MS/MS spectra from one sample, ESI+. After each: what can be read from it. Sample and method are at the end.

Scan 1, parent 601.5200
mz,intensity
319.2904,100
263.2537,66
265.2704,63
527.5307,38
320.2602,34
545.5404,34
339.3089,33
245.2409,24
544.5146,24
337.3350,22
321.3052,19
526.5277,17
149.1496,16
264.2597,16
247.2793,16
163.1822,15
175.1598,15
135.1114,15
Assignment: Best ion formula, uncertain: C39H69O4+. This scan alone may not settle the call. Much of the strong signal is not assigned to this ion. Observed at 27.2 min.

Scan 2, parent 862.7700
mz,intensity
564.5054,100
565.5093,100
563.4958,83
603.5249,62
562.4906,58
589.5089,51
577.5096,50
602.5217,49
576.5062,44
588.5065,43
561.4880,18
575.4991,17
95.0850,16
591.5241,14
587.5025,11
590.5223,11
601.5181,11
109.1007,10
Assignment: Best ion formula, uncertain: C54H102NO6+. What was isolated is the M+2 isotope of that ion. Observed at 27.4 min.

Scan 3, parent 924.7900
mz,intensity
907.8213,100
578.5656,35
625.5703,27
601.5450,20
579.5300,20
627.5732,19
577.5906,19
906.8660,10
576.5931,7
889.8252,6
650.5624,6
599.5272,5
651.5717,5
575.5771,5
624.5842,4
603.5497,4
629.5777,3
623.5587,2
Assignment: Best ion formula, uncertain: C59H104NO6+. What was isolated is the M+2 isotope of that ion. Observed at 27.3 min.

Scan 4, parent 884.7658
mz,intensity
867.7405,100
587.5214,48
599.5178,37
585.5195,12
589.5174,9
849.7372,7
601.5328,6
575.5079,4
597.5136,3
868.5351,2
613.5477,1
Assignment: Likely formula C56H98O6 ([M+NH4]+, ion C56H102NO6+). Likely class: Glycerolipids. Observed at 27.0 min.
Assigned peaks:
- m/z 587.5214 C35H71O6+
- m/z 589.5174 C38H69O4+
- m/z 867.7405 C56H99O6+ (loss of NH3)

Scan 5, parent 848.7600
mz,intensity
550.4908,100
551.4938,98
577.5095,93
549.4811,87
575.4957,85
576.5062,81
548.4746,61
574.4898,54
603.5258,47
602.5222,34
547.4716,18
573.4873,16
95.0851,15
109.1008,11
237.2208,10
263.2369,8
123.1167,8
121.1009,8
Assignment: Best ion formula, uncertain: C53H100NO6+. What was isolated is the M+2 isotope of that ion. Observed at 27.1 min.

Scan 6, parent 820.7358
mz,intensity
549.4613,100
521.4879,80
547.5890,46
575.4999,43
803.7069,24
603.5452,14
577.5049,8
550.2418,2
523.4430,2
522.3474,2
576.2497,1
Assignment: Best ion formula, uncertain: C51H98NO6+. Observed at 27.0 min.

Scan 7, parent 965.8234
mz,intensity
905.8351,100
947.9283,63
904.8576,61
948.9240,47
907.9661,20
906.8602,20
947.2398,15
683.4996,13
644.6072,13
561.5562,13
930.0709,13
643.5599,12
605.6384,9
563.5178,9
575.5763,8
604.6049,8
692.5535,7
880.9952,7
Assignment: Best ion formula, uncertain: C61H109N2O6+. This ion alone may not settle the call. Observed at 27.5 min.

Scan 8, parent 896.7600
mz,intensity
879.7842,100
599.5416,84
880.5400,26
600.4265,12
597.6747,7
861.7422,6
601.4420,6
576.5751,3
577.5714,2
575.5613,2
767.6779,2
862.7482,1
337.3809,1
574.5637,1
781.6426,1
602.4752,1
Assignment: Best ion formula, uncertain: C57H100NO6+. What was isolated is the M+2 isotope of that ion. Observed at 26.7 min.

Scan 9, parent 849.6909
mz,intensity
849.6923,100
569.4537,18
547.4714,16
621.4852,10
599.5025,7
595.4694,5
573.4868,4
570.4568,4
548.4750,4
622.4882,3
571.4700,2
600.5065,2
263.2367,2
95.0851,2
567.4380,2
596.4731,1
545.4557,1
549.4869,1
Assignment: Best ion formula, uncertain: C53H94NaO6+. Observed at 26.7 min.
Assigned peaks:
- m/z 95.0851 C7H11+
- m/z 263.2367 C18H31O+
- m/z 545.4557 C35H61O4+
- m/z 547.4714 C35H63O4+
- m/z 549.4869 C35H65O4+
- m/z 573.4868 C37H65O4+
- m/z 599.5025 C39H67O4+
- m/z 621.4852 C39H66NaO4+
- m/z 849.6923 precursor

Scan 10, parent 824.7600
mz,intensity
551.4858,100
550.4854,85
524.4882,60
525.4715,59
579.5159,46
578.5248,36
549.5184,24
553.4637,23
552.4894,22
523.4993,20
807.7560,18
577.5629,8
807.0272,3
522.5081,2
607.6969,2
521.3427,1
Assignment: Best ion formula, uncertain: C51H100NO6+. What was isolated is the M+2 isotope of that ion. Observed at 27.6 min.

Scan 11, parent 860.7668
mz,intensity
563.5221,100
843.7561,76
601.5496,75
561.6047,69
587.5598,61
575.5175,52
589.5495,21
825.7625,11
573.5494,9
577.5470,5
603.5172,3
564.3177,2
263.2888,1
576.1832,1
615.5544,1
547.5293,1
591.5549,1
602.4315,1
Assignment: Best ion formula, uncertain: C54H102NO6+. Observed at 27.4 min.

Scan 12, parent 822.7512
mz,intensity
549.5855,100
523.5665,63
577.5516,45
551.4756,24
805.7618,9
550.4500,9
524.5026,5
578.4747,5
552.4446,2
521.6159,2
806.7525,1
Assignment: Ion formula C51H100NO6+; adduct and structure open. Likely class: Glycerolipids. This scan alone may not settle the call. Observed at 27.5 min.
Assigned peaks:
- m/z 524.5026 C33H66NO3+
- m/z 577.5516 C38H73O3+

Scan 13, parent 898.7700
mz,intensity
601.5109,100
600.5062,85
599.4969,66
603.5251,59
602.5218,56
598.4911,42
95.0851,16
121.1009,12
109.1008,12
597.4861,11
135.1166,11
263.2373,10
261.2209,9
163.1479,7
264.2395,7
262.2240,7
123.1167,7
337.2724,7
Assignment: Ion formula C57H102NO6+; adduct and structure open. What was isolated is the M+2 isotope of that ion. Observed at 26.9 min.

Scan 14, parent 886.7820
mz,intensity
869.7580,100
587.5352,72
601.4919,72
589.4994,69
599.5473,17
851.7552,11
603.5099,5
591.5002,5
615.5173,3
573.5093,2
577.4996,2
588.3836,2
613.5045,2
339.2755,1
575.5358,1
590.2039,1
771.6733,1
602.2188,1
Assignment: Best ion formula, uncertain: C56H104NO6+. Observed at 27.4 min.

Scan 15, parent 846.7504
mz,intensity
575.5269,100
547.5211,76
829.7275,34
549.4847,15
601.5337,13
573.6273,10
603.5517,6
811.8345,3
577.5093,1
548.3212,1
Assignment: Ion formula C53H100NO6+; adduct and structure open. Likely class: Glycerolipids. This scan alone may not settle the call. Observed at 27.1 min.
Assigned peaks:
- m/z 549.4847 C35H65O4+
- m/z 575.5269 C37H69NO3+•
- m/z 603.5517 C36H75O6+
- m/z 829.7275 C53H97O6+ (loss of NH3)

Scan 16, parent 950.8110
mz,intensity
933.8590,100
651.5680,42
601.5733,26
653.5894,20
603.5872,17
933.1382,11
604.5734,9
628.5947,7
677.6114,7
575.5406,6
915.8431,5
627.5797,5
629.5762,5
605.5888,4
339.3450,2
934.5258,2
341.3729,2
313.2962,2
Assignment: Ion formula C61H108NO6+; adduct and structure open. This scan alone may not settle the call. Much of the strong signal is not assigned to this ion. Observed at 27.4 min.

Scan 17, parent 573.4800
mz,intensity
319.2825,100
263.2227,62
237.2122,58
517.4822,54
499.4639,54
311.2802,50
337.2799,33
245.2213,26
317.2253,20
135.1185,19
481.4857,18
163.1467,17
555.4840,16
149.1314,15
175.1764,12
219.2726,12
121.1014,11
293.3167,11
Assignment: Fragments with one fitting formula: 149.1314 C11H17+, 121.1014 C9H13+. Observed at 27.2 min.

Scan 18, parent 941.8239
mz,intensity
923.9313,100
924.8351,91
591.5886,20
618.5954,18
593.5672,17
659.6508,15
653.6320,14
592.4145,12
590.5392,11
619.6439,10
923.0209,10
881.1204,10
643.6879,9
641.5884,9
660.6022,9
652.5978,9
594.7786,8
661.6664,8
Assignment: Ion formula C59H109N2O6+; adduct and structure open. This ion alone may not settle the call. Observed at 27.7 min.

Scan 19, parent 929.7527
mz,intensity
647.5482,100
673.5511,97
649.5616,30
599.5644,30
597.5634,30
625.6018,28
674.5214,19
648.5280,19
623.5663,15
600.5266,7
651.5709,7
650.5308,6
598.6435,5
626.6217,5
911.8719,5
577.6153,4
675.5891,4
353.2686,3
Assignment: Ion formula C59H102NaO6+; adduct and structure open. This scan alone may not settle the call. Observed at 27.4 min.

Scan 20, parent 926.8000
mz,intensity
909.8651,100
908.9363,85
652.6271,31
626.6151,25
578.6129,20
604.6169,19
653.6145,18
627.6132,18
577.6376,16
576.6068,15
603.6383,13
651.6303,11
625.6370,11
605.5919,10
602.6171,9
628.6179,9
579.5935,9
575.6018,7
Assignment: Best ion formula, uncertain: C59H106NO6+. What was isolated is the M+2 isotope of that ion. Observed at 27.4 min.

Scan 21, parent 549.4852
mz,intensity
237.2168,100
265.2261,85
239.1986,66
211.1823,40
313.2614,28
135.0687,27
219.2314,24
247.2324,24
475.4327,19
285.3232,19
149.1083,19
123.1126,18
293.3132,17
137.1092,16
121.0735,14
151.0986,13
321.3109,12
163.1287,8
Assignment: Ion formula C35H65O4+; adduct and structure open. This scan alone may not settle the call. Observed at 27.6 min.

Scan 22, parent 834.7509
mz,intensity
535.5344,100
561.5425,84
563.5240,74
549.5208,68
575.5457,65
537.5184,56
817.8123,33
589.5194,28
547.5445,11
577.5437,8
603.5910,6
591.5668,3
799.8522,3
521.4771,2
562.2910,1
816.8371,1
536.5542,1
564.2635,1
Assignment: Best ion formula, uncertain: C52H100NO6+. This scan alone may not settle the call. Observed at 27.3 min.

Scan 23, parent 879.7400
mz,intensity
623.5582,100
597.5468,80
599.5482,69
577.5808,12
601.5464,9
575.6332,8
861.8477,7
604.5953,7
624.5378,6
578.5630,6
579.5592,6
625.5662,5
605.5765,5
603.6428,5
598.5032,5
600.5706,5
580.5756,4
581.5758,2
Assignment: Ion formula C55H100NaO6+; adduct and structure open. This scan alone may not settle the call. Observed at 27.7 min.

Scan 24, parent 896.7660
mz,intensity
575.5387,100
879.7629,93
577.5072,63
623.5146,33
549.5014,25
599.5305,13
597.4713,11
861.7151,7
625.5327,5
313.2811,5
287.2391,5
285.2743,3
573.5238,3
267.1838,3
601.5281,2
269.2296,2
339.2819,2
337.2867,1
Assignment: Best ion formula, uncertain: C57H102NO6+. This scan alone may not settle the call. Observed at 27.2 min.
Assigned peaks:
- m/z 549.5014 C39H65O+
- m/z 575.5387 C38H71O3+
- m/z 577.5072 C36H67NO4+•
- m/z 597.4713 C38H63NO4+•
- m/z 879.7629 C57H101NO5+•

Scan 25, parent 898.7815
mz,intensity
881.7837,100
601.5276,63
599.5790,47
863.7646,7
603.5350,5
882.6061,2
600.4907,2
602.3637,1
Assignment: Best ion formula, uncertain: C57H104NO6+. Observed at 27.2 min.
Assigned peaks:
- m/z 881.7837 C57H103NO5+•

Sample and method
MS platform: LTQ Velos ETD
Method: LC-MS/MS lipidomics, positive mode
Run type: pooled QC
Study: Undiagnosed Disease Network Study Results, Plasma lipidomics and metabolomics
